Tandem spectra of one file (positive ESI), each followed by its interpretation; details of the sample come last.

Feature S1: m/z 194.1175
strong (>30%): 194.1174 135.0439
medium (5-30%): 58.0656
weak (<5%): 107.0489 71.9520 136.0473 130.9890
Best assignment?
Precursor loses C3H9N to 135.0439. Assigned ions: 135.0439 C8H7O2+, 107.0489 C7H7O+, 58.0656 C3H8N+. Tentatively (4-carboxyphenyl)methyl-trimethylazanium, C[N+](C)(C)Cc1ccc(C(=O)O)cc1 or a related isomer (C11H16NO2, [M]+). It comes off at 1.6 min.
Structure candidates for C11H16NO2 [M]+, most likely first: (4-carboxyphenyl)methyl-trimethylazanium, C[N+](C)(C)Cc1ccc(C(=O)O)cc1: 35%; (3-carboxyphenyl)methyl-trimethylazanium, C[N+](C)(C)Cc1cccc(C(=O)O)c1: 6%; not listed: 59%

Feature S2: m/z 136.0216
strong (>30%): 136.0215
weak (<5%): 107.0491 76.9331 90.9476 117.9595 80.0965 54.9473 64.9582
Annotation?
Reads as inorganic or metal-containing ion. It comes off at 1.2 min.

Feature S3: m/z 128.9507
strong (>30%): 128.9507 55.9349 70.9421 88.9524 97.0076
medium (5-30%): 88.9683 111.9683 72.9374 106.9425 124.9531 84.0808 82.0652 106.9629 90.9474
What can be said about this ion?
Reads as iron adduct ion (FeC2H3NO2+). It comes off at 1.3 min.

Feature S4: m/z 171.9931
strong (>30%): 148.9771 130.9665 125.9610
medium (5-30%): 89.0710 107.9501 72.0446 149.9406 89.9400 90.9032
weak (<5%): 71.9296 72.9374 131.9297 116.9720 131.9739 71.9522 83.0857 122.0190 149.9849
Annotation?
Reads as inorganic or metal-containing ion. It comes off at 1.1 min.

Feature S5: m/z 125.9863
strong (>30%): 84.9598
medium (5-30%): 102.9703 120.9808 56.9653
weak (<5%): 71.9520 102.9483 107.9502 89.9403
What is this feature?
Reads as calcium adduct ion (CaC3H4NO2+). It comes off at 1.1 min.

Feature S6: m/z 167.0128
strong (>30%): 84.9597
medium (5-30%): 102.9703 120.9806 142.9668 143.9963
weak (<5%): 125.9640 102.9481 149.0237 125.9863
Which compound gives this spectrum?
Reads as inorganic or metal-containing ion. It comes off at 1.2 min.

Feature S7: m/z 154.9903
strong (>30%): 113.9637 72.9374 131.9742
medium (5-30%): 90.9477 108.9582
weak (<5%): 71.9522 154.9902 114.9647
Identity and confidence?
Reads as inorganic or metal-containing ion. It comes off at 1.1 min.

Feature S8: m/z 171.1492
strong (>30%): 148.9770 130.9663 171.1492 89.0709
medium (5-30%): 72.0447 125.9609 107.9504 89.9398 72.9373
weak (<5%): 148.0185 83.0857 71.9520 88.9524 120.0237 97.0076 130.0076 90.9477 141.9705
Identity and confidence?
Best ion formula, uncertain: C9H19N2O+. Much of the strong signal is not assigned to this ion. It comes off at 1.5 min.

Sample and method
Acquired on: Q Exactive
Run type: blank
Method: C18 positive mode Q Exactive
Project: ONR Primary - Human-Plasma
